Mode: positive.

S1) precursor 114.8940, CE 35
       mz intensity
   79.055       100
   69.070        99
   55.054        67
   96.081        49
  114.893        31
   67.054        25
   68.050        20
Not annotated. Eluted at 1280 s.

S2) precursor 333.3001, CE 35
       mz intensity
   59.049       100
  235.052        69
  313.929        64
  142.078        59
Ion formula probably C19H41O4+. This scan alone may not settle the call. Eluted at 1281 s.

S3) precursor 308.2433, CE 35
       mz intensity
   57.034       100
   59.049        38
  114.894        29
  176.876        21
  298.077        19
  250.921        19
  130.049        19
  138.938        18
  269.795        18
Ion formula probably C15H34NO5+. This scan alone may not settle the call. Eluted at 1281 s.

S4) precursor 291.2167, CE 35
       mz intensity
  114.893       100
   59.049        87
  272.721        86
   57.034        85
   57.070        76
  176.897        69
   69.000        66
Ion formula probably C15H31O5+. This scan alone may not settle the call. Some main peaks are unassigned, so the spectrum may be mixed. Eluted at 1281 s.

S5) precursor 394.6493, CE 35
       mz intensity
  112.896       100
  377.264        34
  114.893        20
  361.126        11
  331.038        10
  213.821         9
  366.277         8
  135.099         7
Likely inorganic or metal-containing ion. This scan alone may not settle the call. Estimated probability 0.78. Eluted at 1281 s.

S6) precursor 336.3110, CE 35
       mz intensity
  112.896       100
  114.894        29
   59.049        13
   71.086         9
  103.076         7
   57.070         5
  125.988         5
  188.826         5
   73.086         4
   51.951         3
Ion formula probably C18H42NO4+. Some main peaks are unassigned, so the spectrum may be mixed. The spectrum may be mixed. Eluted at 1281 s.

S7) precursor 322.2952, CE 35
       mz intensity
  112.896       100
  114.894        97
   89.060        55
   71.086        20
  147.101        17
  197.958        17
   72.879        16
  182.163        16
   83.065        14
No confident match or formula. Eluted at 1281 s.

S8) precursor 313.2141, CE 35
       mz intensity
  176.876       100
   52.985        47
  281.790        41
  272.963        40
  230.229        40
Ion formula C16H34KO3+; adduct and structure open. Another ion of the same compound would help confirm this. Some main peaks are unassigned, so the spectrum may be mixed. Eluted at 1281 s.

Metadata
Species: Vibrio cholerae
MS platform: Thermo Fusion Orbitrap
Material: bacterial cells
Strain: N16961 background
Method: hilic pos
This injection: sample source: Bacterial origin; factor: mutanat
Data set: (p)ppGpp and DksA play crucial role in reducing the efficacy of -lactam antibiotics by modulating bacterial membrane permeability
